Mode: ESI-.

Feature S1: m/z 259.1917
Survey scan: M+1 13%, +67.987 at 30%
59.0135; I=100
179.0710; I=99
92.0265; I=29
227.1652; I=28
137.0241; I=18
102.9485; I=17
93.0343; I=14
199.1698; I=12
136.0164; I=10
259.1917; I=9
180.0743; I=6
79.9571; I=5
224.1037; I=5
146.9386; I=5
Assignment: Best ion formula, uncertain: C14H27O4-. RT 9.7 min. Energy setting: 35.
Peak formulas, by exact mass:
  59.0135: C2H3O2-
  92.0265: C6H4O-•
  93.0343: C6H5O-
  199.1698: C12H23O2- loss of C2H4O2
  227.1652: C13H23O3- loss of CH4O
  259.1917: C14H27O4- precursor

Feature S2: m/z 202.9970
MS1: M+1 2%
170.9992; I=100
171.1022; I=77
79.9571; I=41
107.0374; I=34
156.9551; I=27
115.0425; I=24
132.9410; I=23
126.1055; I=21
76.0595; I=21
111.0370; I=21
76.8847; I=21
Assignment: Losses from the precursor: C2H6O to 156.9551. RT 8.4 min. Energy setting: 35.

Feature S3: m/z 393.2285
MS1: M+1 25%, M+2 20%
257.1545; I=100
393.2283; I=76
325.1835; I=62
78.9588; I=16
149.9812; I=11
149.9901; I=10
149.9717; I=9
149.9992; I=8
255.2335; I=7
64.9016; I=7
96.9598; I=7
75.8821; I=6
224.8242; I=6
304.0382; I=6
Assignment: Ion formula C22H33O6-; adduct and structure open. This scan alone may not settle the call. RT 9.8 min. Energy setting: 35.

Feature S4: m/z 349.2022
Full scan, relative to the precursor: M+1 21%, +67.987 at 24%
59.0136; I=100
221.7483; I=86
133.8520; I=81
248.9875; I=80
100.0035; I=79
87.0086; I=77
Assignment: Ion formula C20H29O5-; adduct and structure open. Some main peaks are unassigned, so the spectrum may be mixed. RT 9.3 min. Energy setting: 35.

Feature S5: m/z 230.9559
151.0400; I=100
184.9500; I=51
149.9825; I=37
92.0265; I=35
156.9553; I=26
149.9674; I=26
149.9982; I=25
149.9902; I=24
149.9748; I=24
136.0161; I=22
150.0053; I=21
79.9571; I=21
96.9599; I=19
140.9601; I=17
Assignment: Likely inorganic or metal-containing ion. The spectrum may be mixed. RT 9.2 min. Energy setting: 35.

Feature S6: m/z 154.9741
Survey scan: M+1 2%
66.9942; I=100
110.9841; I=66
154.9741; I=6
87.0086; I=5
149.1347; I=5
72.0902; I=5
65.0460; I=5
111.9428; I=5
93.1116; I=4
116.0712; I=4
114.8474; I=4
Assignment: Losses from the precursor: CO2 to 110.9841. RT 9.3 min. Energy setting: 35.

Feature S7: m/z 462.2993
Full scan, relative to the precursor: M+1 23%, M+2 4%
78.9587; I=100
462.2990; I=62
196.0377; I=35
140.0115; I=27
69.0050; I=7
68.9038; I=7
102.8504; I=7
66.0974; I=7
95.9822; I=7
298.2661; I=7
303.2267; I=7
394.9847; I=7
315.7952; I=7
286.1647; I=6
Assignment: C23H45NO6P-; most likely C23H46NO6P as [M-H]-. No structure assigned. Likely class: Glycerophospholipids. RT 9.1 min. Energy setting: 35.
Peak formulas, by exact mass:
  78.9587: O3P-
  140.0115: C2H7NO4P-
  196.0377: C5H11NO5P-
  462.2990: C23H45NO6P- precursor

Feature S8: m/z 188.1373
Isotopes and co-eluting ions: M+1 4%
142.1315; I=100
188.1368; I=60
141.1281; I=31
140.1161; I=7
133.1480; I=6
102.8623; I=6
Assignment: Ion formula C10H19O3-; adduct and structure open. The selected precursor is its M+1 isotope peak. RT 9.7 min. Energy setting: 35.

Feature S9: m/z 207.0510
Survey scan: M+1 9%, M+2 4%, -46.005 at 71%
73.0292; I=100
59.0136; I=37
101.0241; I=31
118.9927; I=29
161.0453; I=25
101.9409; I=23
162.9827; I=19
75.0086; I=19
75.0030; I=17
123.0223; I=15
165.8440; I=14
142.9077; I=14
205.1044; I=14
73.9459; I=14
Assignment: Ion formula C7H11O7-; adduct and structure open. This scan alone may not settle the call. Some main peaks are unassigned, so the spectrum may be mixed. RT 7.9 min. Energy setting: 35.

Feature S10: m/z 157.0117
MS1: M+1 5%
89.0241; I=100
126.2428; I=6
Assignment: Tentatively Lactic acid, CC(O)C(=O)O (C3H6O3, [M-H+HCOONa]-). This ion alone may not settle the call. RT 8.7 min. Energy setting: 35.
Peak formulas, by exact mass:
  89.0241: C3H5O3- loss of CHNaO2

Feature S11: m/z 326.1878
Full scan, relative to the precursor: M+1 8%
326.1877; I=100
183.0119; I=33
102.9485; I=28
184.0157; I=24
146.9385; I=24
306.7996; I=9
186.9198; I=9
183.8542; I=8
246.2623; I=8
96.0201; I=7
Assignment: Ion formula C18H29O3S-; adduct and structure open. The selected precursor is its M+1 isotope peak. RT 9.0 min. Energy setting: 35.

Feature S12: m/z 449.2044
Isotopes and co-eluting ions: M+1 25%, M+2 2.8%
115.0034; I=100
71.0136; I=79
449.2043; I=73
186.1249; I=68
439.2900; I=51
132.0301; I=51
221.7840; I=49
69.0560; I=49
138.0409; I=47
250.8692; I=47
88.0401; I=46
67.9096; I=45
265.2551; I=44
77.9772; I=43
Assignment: Ion formula C21H29N4O7-; adduct and structure open. This scan alone may not settle the call. RT 7.9 min. Energy setting: 35.

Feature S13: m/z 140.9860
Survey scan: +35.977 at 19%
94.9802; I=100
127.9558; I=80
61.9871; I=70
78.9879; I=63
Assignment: Likely inorganic or metal-containing ion. RT 8.8 min. Energy setting: 35.

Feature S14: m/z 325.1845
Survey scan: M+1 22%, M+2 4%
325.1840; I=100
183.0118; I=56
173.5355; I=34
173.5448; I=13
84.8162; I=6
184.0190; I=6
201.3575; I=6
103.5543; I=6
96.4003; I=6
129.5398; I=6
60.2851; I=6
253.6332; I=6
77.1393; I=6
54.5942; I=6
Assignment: C18H29O3S-; most likely C18H30O3S as [M-H]-. No structure assigned. RT 8.6 min. Energy setting: 35.

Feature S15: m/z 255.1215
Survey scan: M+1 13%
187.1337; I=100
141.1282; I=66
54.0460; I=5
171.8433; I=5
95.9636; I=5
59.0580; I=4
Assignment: Probably FA 10:0;O, C10H20O3, as [M-H+HCOONa]-. This ion alone may not settle the call. RT 9.7 min. Energy setting: 35.
Peak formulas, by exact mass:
  141.1282: C9H17O-
  187.1337: C10H19O3- loss of CHNaO2

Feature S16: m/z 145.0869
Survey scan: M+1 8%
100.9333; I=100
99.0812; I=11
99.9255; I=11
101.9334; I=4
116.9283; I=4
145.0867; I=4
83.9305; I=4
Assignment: Losses from the precursor: CH2O2 to 99.0812. RT 8.5 min. Energy setting: 35.

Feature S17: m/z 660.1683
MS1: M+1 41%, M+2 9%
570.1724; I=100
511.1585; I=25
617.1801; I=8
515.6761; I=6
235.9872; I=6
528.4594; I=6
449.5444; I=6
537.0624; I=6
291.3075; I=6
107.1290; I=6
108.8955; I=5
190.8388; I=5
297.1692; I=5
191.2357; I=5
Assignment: Tentative formulas, best first: C27H35NO16P- 0.23. RT 9.4 min. Energy setting: 35.

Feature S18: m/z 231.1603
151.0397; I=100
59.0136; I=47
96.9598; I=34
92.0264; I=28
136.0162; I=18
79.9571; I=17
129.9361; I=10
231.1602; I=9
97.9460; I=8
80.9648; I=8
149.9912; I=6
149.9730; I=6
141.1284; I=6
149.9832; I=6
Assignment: Best ion formula, uncertain: C12H23O4-. This scan alone may not settle the call. Some main peaks are unassigned, so the spectrum may be mixed. The spectrum may be mixed. RT 9.6 min. Energy setting: 35.

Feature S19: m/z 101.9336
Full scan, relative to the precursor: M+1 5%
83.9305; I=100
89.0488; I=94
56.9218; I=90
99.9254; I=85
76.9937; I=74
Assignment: Likely inorganic or metal-containing ion. RT 8.8 min. Energy setting: 35.

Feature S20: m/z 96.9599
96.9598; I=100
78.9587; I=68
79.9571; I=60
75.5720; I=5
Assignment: Ion formula HO4S-; adduct and structure open. Possibly formed in the source. RT 9.0 min. Energy setting: 35.

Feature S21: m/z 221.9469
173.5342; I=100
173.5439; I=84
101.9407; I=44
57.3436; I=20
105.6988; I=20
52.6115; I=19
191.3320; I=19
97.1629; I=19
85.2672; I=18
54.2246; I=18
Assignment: Likely inorganic or metal-containing ion. This scan alone may not settle the call. RT 9.2 min. Energy setting: 35.

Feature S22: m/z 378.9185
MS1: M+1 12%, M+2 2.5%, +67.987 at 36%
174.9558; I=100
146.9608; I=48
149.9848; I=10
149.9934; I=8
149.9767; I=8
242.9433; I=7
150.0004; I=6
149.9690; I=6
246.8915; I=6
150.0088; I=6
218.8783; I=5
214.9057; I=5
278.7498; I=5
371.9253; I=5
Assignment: Likely inorganic or metal-containing ion. RT 8.2 min. Energy setting: 35.

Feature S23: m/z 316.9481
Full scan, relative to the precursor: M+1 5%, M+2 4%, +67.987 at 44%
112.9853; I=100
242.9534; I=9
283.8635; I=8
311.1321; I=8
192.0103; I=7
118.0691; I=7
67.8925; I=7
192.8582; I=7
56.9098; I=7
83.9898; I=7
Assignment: Likely inorganic or metal-containing ion. RT 7.8 min. Energy setting: 35.

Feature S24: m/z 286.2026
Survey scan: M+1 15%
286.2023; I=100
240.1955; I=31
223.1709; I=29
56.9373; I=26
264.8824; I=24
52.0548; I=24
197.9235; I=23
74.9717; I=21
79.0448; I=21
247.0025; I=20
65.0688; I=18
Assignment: Best ion formula, uncertain: C15H28NO4-. Some main peaks are unassigned, so the spectrum may be mixed. RT 9.3 min. Energy setting: 35.

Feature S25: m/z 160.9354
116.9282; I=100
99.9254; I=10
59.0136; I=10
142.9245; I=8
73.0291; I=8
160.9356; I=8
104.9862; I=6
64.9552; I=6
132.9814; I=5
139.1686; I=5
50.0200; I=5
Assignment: Likely inorganic or metal-containing ion. The spectrum may be mixed. RT 8.5 min. Energy setting: 35.

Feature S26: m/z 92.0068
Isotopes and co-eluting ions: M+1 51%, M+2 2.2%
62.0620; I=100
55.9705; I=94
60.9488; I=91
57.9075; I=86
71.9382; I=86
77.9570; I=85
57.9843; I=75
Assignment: Likely inorganic or metal-containing ion. RT 9.3 min. Energy setting: 35.

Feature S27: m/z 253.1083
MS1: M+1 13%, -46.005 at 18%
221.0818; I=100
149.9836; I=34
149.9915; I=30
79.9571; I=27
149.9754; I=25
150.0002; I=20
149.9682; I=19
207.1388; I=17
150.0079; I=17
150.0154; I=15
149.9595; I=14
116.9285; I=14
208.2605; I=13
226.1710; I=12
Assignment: Best ion formula, uncertain: C13H17O5-. Some main peaks are unassigned, so the spectrum may be mixed. RT 9.1 min. Energy setting: 35.

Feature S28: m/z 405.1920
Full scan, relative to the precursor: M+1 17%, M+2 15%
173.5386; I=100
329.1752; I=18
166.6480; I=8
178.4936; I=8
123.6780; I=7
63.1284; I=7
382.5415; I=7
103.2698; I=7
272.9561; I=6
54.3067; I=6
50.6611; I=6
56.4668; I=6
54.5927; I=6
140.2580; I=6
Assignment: Ion formula C22H29O7-; adduct and structure open. This scan alone may not settle the call. Some main peaks are unassigned, so the spectrum may be mixed. RT 8.9 min. Energy setting: 35.

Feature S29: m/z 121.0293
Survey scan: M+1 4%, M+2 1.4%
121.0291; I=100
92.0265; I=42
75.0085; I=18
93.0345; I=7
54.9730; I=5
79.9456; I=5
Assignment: Tentatively 4-hydroxybenzaldehyde, O=Cc1ccc(O)cc1 or a related isomer (C7H6O2, [M-H]-). Likely class: Organooxygen compounds. RT 7.9 min. Energy setting: 35.
Chance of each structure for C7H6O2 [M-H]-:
  4-hydroxybenzaldehyde, O=Cc1ccc(O)cc1 (0.49)
  3-Hydroxybenzaldehyde, O=Cc1cccc(O)c1 (0.18)
  3-(hydroxymethylidene)cyclopenta-1,4-diene-1-carbaldehyde, O=CC1=CC(=CO)C=C1 (0.04)
  not listed (0.29)
Peak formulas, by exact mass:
  92.0265: C6H4O-•
  93.0345: C6H5O- loss of CO
  121.0291: C7H5O2- precursor

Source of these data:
Organism: Homo sapiens
Instrument: Thermo Fusion Tribrid Orbitrap
Treatment: none (non-IBD control)
Clinical group: non-IBD control
Material: colon biopsy
This injection: factor: Control; sample source: Biopsy; chromatography: Reversed phase; ACQUITY UPLC CSH C18 (100 x 1 mm, 1.7 um)
Dataset: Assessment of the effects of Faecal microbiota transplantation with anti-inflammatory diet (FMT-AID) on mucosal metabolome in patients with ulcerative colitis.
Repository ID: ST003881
